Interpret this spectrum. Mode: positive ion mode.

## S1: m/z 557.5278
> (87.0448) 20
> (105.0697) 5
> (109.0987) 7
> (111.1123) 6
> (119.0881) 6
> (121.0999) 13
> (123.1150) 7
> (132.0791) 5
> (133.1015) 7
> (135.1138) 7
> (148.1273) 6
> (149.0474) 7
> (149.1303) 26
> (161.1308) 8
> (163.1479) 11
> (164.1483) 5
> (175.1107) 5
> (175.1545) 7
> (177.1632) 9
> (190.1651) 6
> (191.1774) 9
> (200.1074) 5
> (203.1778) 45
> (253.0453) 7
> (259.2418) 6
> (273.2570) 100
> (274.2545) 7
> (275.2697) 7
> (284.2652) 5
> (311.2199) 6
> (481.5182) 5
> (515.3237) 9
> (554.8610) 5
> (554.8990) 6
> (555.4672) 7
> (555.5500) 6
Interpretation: Probably FA 38:4, C38H68O2, as [M+H]+. Retention 9.6 min.
Peak formulas, by exact mass: 87.0448 C4H7O2+ | 105.0697 C8H9+ | 121.0999 C9H13+ | 133.1015 C10H13+ | 163.1479 C12H19+ | 175.1107 C12H15O+ | 177.1632 C13H21+ | 203.1778 C15H23+ | 259.2418 C19H31+ | 273.2570 C20H33+

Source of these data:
MS platform: maXis
Study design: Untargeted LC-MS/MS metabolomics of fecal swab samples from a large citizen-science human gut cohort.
Run type: blank
Project: AmericanGut3K dataset
Keywords: Fecal
